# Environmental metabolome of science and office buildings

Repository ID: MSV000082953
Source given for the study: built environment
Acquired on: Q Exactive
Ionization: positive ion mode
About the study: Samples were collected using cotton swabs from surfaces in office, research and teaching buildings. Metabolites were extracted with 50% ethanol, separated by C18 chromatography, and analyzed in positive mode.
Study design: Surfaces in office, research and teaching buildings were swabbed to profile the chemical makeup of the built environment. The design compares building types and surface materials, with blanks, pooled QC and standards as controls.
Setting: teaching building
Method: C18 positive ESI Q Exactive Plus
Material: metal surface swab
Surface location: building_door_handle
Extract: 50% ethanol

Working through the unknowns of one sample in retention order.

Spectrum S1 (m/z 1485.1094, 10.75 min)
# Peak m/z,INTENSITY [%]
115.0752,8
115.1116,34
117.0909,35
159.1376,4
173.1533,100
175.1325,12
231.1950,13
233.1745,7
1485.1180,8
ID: By mass alone: 173.1533 C10H21O2+, 117.0909 C6H13O2+, 115.1116 C7H15O+, 115.0752 C6H11O2+. No formula scored well. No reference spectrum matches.

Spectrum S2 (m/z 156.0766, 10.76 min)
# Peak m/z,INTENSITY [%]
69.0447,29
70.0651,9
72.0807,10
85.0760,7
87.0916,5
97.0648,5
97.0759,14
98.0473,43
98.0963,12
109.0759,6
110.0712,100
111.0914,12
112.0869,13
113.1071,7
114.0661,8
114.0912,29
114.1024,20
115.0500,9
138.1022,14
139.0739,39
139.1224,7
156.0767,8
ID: Likely histidine, NC(Cc1c[nH]cn1)C(=O)O (C6H9N3O2, [M+H]+). (p = 0.75).
Peak formulas, by exact mass: m/z 69.0447 C3H5N2+ loss of C3H5NO2; m/z 70.0651 C4H8N+ loss of C2H2N2O2; m/z 72.0807 C4H10N+ loss of C2N2O2; m/z 85.0760 C4H9N2+ loss of C2HNO2; m/z 97.0759 C5H9N2+ loss of CHNO2; m/z 110.0712 C5H8N3+ histidine immonium; m/z 112.0869 C5H10N3+ loss of CO2; m/z 114.0661 C4H8N3O+ loss of C2H2O; m/z 115.0500 C4H7N2O2+ loss of C2H3N; m/z 139.0739 C6H9N3O+•; m/z 156.0767 C6H10N3O2+ precursor
Ranked candidates for C6H9N3O2 [M+H]+: histidine, NC(Cc1c[nH]cn1)C(=O)O 0.75; other 0.25

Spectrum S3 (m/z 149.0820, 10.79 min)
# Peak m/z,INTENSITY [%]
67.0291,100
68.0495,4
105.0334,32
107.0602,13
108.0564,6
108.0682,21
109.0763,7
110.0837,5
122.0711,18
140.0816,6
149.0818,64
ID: Ion C7H9N4+, likely [M+H]+ of C7H8N4; structure open. (p = 0.80).
Peak formulas, by exact mass: m/z 67.0291 C3H3N2+ loss of C4H6N2; m/z 68.0495 C4H6N+ loss of C3H3N3; m/z 107.0602 C6H7N2+ loss of CH2N2; m/z 108.0564 C5H6N3+ loss of C2H3N; m/z 108.0682 C6H8N2+•; m/z 109.0763 C6H9N2+ loss of CN2; m/z 122.0711 C6H8N3+ loss of HCN; m/z 149.0818 C7H9N4+ precursor
Ranked candidates for C7H8N4 [M+H]+: (4,6-Dimethylpyrimidin-2-yl)cyanamide, Cc1cc(C)nc(NC#N)n1 0.09; (2,6-dimethylpyrimidin-4-yl)cyanamide, Cc1cc(NC#N)nc(C)n1 0.09; 5,7-dimethyl-[1,2,4]triazolo[1,5-a]pyrimidine, Cc1cc(C)n2ncnc2n1 0.06; other 0.76

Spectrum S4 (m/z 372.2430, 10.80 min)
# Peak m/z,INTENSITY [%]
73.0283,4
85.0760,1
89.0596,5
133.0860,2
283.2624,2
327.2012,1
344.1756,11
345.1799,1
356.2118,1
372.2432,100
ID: Best ion formula, uncertain: C25H30N3+.

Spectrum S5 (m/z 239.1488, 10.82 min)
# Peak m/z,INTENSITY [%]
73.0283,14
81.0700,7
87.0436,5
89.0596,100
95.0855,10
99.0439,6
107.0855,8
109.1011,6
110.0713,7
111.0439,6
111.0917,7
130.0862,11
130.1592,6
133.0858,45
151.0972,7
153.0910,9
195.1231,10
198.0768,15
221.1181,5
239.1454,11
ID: Likely pentaethylene glycol, OCCOCCOCCOCCOCCO (C10H22O6, [M+H]+). (p = 0.84).
Peak formulas, by exact mass: m/z 73.0283 C3H5O2+; m/z 81.0700 C6H9+; m/z 87.0436 C4H7O2+; m/z 89.0596 C4H9O2+; m/z 95.0855 C7H11+; m/z 99.0439 C5H7O2+; m/z 107.0855 C8H11+; m/z 109.1011 C8H13+; m/z 111.0439 C6H7O2+; m/z 133.0858 C6H13O3+; m/z 151.0972 C6H15O4+ loss of C4H8O2; m/z 153.0910 C9H13O2+ loss of CH10O4; m/z 195.1231 C8H19O5+ loss of C2H4O
Ranked candidates for C10H22O6 [M+H]+: pentaethylene glycol, OCCOCCOCCOCCOCCO 0.84; other 0.16

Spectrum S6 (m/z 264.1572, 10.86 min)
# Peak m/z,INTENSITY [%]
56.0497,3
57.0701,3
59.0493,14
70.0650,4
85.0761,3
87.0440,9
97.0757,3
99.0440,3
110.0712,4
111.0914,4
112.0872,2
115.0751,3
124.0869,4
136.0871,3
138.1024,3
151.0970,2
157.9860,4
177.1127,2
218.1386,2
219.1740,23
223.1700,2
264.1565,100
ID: By mass alone: 115.0751 C6H11O2+, 112.0872 C5H10N3+, 111.0914 C6H11N2+, 99.0440 C5H7O2+, 97.0757 C5H9N2+, 87.0440 C4H7O2+, 85.0761 C4H9N2+, 70.0650 C4H8N+, 59.0493 C3H7O+, 57.0701 C4H9+, 56.0497 C3H6N+. No formula scored well. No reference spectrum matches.

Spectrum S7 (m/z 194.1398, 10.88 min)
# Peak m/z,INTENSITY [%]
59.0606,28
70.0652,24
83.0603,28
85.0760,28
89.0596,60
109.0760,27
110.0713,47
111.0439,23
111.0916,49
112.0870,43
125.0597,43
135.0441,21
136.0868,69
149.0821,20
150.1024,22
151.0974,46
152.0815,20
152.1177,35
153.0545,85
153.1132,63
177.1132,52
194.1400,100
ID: Best ion formula, uncertain: C9H16N5+. (p = 0.88).
Peak formulas, by exact mass: m/z 59.0606 C2H7N2+; m/z 70.0652 C4H8N+; m/z 83.0603 C4H7N2+; m/z 85.0760 C4H9N2+; m/z 109.0760 C6H9N2+ loss of C3H7N3; m/z 110.0713 C5H8N3+ loss of C4H8N2; m/z 111.0916 C6H11N2+ loss of C3H5N3; m/z 112.0870 C5H10N3+ loss of C4H6N2; m/z 136.0868 C7H10N3+ loss of C2H6N2; m/z 149.0821 C7H9N4+ loss of C2H7N; m/z 150.1024 C8H12N3+ loss of CH4N2; m/z 151.0974 C7H11N4+ loss of C2H5N; m/z 152.1177 C8H14N3+ loss of CH2N2; m/z 153.1132 C7H13N4+ loss of C2H3N; m/z 194.1400 C9H16N5+ precursor

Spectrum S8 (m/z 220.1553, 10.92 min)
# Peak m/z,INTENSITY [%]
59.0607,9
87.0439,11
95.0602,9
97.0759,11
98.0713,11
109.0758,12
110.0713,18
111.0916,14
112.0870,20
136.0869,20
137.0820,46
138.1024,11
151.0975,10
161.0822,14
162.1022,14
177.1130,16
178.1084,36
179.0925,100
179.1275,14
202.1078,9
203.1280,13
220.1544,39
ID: Best ion formula, uncertain: C11H18N5+. (p = 0.52).
Peak formulas, by exact mass: m/z 59.0607 C2H7N2+; m/z 95.0602 C5H7N2+; m/z 97.0759 C5H9N2+; m/z 98.0713 C4H8N3+; m/z 109.0758 C6H9N2+; m/z 110.0713 C5H8N3+; m/z 111.0916 C6H11N2+; m/z 112.0870 C5H10N3+; m/z 136.0869 C7H10N3+ loss of C4H8N2; m/z 137.0820 C6H9N4+ loss of C5H9N; m/z 138.1024 C7H12N3+ loss of C4H6N2; m/z 151.0975 C7H11N4+ loss of C4H7N; m/z 161.0822 C8H9N4+ loss of C3H9N; m/z 162.1022 C9H12N3+ loss of C2H6N2; m/z 178.1084 C8H12N5+ loss of C3H6; m/z 203.1280 C11H15N4+ loss of NH3; m/z 220.1544 C11H18N5+ precursor
